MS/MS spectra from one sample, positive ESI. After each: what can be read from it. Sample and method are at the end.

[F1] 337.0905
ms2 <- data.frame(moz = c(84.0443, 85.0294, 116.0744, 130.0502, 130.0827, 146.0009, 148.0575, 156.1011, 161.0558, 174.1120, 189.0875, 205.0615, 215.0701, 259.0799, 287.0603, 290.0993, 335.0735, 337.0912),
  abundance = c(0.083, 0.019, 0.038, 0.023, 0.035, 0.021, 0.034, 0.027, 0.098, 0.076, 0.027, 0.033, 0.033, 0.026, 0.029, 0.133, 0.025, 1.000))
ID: Tentative composition C14H18NaO8+. This ion alone may not settle the call. Retention 18 s.

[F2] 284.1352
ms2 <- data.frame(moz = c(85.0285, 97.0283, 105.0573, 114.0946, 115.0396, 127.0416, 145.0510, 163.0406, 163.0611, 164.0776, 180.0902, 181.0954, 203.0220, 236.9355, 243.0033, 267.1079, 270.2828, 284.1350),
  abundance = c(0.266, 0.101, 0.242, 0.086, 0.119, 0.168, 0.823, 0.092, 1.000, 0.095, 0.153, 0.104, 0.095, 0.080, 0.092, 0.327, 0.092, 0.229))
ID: Tentative composition C11H18N5O4+. (p = 0.58). Retention 36 s.
Peak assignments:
- 284.1350 = C11H18N5O4+ (precursor)
- 267.1079 = C11H15N4O4+ loss of NH3
- 181.0954 = C4H13N4O4+ loss of C7H5N
- 163.0611 = C7H7N4O+ loss of C4H11NO3
- 115.0396 = C5H7O3+ loss of C6H11N5O
- 97.0283 = C5H5O2+ loss of C6H13N5O2
- 85.0285 = C4H5O2+ loss of C7H13N5O2

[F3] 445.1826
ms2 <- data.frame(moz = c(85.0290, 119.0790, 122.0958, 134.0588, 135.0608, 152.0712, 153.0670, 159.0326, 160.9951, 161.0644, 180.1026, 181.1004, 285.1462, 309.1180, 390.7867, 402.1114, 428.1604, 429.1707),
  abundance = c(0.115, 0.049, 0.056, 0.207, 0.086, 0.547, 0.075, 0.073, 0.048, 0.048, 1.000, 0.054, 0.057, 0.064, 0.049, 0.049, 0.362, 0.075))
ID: Mass differences fit NH3 to 428.1604. Low-mass fragments fit 85.0290 C4H5O2+. Retention 128 s.

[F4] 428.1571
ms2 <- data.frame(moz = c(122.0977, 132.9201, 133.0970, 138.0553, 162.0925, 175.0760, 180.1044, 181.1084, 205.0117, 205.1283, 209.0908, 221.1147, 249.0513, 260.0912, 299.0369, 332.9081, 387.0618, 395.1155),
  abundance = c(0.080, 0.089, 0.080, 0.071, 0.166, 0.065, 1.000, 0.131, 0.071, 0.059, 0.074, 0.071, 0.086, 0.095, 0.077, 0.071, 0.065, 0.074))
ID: Tentative composition C19H26NO10+. A better scan would help confirm this. Much of the strong signal is not assigned to this ion. Retention 130 s.

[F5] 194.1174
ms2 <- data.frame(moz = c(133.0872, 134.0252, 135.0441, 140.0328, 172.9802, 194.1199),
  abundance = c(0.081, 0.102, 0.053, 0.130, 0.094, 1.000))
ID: Tentative composition C11H16NO2+. Retention 189 s.

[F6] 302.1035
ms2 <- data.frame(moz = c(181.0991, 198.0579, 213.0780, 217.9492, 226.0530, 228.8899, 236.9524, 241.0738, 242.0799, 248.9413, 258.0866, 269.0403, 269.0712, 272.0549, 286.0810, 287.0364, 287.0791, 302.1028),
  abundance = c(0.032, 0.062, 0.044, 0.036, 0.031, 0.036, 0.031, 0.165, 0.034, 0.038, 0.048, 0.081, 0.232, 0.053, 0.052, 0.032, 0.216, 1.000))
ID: Tentative composition C16H16NO5+. (p = 0.60). Retention 265 s.
Peak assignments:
- 302.1028 = C16H16NO5+ (precursor)
- 272.0549 = C14H10NO5+ loss of C2H6
- 213.0780 = C10H13O5+ loss of C6H3N

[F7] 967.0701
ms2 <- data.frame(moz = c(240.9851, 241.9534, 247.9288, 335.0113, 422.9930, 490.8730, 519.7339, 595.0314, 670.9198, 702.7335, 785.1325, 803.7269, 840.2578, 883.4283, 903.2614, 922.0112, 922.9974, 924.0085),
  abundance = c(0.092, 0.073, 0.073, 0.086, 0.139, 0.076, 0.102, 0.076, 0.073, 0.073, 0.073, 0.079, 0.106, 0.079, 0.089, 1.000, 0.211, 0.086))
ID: Mass differences fit C2H7N to 922.0112. Retention 304 s.

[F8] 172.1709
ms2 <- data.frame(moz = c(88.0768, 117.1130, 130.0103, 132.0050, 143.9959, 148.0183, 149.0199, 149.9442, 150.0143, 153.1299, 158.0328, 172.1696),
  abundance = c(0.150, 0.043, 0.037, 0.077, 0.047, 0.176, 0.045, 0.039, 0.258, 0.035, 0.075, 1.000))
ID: Low-mass fragments fit 88.0768 C4H10NO+. Retention 322 s.

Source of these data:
Organism or sample type: Citrus sinensis
MS platform: maXis 4G
Preparation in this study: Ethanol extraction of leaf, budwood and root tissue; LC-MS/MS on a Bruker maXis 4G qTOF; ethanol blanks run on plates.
Material: Roots
Disease rating: 4
Health: Sick
Setting: orchard grove
Strain: Ruby Red scion
Genotype: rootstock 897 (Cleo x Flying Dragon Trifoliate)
Extract: ethanol
Project: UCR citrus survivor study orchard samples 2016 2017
